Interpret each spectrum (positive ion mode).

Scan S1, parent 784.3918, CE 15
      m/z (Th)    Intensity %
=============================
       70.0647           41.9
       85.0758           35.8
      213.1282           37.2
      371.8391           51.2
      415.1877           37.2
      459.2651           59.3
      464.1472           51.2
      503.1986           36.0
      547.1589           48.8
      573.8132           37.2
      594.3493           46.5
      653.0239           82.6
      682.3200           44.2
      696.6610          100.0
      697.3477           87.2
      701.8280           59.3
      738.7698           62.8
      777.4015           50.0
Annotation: Not annotated. The spectrum may be mixed. Retention time: 2.8 min.

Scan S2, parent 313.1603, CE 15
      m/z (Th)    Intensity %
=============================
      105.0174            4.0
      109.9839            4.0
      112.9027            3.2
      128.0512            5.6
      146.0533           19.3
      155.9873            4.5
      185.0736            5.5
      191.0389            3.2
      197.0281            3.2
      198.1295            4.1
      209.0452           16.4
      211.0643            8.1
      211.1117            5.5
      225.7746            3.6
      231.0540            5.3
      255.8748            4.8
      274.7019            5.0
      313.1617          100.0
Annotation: No annotation. Retention time: 4.5 min.

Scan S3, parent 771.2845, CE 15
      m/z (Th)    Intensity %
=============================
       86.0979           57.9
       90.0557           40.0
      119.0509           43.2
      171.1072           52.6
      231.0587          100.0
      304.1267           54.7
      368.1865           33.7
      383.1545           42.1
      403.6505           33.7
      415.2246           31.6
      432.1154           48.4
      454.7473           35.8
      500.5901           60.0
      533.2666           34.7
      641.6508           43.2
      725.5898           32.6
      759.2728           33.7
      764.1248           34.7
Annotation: No confident match or formula. The spectrum may be mixed. Retention time: 5.7 min.

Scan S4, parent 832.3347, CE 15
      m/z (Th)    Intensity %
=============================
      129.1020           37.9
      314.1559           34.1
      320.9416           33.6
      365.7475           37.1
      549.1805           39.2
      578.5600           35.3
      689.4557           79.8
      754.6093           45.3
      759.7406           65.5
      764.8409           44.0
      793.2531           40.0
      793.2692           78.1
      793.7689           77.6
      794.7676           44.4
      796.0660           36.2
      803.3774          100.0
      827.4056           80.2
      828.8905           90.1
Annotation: Unassigned. The spectrum may be mixed. Retention time: 5.9 min.

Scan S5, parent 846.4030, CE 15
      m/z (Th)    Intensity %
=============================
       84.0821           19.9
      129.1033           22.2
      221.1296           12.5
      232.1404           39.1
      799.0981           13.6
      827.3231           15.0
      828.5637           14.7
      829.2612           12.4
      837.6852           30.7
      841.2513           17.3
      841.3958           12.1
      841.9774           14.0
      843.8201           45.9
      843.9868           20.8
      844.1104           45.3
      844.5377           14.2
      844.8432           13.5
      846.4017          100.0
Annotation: No annotation. The spectrum may be mixed. Retention time: 5.9 min.

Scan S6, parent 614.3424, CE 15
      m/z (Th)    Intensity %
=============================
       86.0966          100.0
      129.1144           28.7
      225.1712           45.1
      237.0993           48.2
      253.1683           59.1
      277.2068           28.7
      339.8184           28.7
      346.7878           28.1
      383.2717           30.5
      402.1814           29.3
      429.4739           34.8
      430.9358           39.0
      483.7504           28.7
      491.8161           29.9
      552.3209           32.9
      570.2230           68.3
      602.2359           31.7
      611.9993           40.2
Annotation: No confident match or formula. The spectrum may be mixed. Retention time: 6.1 min.

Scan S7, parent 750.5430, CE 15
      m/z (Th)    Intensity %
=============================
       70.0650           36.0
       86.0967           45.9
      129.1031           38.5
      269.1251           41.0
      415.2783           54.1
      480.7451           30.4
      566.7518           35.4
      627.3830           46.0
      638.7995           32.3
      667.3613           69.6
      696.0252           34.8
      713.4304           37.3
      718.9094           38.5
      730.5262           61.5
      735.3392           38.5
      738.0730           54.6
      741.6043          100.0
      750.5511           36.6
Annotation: Unknown. The spectrum may be mixed. Retention time: 6.1 min.

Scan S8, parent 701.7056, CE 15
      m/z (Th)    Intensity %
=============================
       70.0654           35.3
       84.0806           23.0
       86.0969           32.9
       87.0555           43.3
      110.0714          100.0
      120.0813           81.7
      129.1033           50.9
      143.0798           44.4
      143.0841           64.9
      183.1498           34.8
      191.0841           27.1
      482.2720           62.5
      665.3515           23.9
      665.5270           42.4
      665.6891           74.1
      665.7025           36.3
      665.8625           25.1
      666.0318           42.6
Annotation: Neutral losses: 2 H2O to 665.6891. The spectrum may be mixed. Retention time: 6.2 min.

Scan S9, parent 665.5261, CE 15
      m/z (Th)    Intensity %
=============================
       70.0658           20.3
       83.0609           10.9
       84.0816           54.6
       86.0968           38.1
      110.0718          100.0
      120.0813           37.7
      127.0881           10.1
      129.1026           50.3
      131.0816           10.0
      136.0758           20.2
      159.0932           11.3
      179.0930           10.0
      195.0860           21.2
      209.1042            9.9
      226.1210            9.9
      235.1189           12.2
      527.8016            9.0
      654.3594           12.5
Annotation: Unassigned. The spectrum may be mixed. Retention time: 6.3 min.

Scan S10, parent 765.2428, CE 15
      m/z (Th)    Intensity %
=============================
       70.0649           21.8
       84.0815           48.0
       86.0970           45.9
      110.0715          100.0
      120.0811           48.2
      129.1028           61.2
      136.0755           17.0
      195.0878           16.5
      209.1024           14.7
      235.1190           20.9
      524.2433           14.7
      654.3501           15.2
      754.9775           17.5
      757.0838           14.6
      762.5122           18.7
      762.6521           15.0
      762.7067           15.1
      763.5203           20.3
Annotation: Unknown. The spectrum may be mixed. Retention time: 6.3 min.

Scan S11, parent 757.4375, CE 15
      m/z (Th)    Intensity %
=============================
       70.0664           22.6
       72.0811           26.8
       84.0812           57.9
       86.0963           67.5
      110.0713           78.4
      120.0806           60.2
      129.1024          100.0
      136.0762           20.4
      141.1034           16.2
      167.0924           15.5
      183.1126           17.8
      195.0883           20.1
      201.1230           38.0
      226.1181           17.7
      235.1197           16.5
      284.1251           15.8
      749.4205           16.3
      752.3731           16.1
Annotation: No annotation. The spectrum may be mixed. Retention time: 6.3 min.

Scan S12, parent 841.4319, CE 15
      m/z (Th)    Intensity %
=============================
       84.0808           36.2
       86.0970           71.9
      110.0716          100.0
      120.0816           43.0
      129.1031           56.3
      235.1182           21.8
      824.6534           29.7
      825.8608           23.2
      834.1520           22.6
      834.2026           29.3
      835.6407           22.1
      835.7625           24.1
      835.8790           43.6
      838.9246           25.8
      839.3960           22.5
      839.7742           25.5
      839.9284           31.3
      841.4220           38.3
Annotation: Unassigned. The spectrum may be mixed. Retention time: 6.3 min.

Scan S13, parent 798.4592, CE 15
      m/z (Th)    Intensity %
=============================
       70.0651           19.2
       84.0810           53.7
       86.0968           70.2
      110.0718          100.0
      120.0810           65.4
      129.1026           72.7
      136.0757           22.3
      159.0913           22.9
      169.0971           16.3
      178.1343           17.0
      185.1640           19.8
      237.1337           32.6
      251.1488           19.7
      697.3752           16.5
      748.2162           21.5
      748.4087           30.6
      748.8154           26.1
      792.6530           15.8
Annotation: Not annotated. The spectrum may be mixed. Retention time: 6.4 min.

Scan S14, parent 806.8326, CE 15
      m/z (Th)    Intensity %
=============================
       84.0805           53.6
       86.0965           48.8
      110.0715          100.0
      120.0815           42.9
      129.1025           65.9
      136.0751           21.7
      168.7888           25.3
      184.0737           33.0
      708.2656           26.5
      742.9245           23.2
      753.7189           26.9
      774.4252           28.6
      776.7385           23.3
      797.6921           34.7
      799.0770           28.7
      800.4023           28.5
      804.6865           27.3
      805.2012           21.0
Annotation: Unknown. The spectrum may be mixed. Retention time: 6.4 min.

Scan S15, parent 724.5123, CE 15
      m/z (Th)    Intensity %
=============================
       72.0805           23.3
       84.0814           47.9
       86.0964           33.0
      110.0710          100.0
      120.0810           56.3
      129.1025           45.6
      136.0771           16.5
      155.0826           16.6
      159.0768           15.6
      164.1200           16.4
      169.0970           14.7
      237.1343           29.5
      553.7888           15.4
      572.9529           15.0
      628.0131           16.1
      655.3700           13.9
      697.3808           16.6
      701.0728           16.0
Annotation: Unknown. The spectrum may be mixed. Retention time: 6.5 min.

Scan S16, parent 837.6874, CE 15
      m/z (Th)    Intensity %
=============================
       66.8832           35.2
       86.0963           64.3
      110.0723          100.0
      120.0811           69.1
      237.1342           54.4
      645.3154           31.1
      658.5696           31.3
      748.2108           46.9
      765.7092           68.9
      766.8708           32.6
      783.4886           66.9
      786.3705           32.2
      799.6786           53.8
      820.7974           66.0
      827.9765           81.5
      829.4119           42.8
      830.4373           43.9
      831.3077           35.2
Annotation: No annotation. The spectrum may be mixed. Retention time: 6.5 min.

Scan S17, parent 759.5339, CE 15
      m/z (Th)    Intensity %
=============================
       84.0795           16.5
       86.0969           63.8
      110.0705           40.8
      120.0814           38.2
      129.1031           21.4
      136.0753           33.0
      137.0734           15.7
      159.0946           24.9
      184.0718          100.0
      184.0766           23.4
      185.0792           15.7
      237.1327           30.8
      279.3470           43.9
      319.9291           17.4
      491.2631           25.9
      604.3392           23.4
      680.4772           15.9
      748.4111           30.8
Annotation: Unknown. The spectrum may be mixed. Retention time: 6.6 min.

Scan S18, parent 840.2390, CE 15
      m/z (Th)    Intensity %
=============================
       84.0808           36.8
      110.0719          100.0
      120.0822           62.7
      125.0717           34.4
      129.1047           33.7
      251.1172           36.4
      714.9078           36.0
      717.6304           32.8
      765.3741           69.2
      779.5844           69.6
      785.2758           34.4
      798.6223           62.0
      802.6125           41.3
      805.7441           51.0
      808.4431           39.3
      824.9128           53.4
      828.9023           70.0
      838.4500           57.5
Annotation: No confident match or formula. The spectrum may be mixed. Retention time: 6.6 min.

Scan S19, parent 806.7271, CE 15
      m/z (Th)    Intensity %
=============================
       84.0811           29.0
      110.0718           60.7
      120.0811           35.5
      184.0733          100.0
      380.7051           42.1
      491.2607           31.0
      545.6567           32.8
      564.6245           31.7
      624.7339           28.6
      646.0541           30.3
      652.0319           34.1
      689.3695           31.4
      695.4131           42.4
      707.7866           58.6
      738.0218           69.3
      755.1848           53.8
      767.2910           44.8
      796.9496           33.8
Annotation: Not annotated. The spectrum may be mixed. Retention time: 6.6 min.

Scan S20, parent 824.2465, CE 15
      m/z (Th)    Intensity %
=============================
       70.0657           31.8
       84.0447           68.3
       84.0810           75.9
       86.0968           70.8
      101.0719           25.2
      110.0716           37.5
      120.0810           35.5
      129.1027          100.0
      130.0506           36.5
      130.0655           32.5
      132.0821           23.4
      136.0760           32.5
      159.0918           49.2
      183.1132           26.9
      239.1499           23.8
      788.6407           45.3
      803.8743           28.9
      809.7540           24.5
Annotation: No annotation. The spectrum may be mixed. Retention time: 6.7 min.

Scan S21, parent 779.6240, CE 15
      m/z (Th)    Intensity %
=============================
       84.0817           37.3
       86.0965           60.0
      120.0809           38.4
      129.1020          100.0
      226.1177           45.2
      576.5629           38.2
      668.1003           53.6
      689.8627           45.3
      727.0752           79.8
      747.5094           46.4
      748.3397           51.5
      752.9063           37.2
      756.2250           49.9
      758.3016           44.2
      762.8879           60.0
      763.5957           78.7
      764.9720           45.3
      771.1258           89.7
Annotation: Unassigned. The spectrum may be mixed. Retention time: 6.7 min.

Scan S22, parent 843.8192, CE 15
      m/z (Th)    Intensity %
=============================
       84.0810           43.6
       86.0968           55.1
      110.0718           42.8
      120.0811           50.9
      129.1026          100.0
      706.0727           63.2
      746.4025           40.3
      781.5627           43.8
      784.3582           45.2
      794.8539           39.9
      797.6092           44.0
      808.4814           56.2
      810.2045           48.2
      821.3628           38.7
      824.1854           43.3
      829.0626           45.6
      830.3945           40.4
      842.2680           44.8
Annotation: No confident match or formula. The spectrum may be mixed. Retention time: 6.8 min.

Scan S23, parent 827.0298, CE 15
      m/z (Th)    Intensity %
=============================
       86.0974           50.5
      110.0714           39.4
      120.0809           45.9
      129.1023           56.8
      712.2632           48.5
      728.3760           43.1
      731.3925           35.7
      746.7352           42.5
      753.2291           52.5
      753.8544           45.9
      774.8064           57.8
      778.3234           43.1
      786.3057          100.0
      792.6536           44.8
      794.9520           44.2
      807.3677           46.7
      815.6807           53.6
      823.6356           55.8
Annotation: No annotation. The spectrum may be mixed. Retention time: 6.8 min.

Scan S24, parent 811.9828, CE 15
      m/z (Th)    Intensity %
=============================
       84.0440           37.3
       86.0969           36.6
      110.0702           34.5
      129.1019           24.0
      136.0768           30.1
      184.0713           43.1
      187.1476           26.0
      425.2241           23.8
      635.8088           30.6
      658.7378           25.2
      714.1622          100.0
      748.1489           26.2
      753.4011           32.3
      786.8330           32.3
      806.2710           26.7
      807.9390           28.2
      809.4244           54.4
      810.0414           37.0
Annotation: Not annotated. The spectrum may be mixed. Retention time: 6.9 min.

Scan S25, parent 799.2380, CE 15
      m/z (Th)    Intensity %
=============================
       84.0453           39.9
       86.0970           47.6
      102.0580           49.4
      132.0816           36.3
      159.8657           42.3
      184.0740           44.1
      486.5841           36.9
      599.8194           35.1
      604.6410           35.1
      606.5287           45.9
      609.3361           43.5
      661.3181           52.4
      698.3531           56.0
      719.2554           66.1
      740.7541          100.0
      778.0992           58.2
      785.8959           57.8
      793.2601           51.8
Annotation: Not annotated. The spectrum may be mixed. Retention time: 7.2 min.

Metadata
MS platform: Waters SYNAPT G2-S
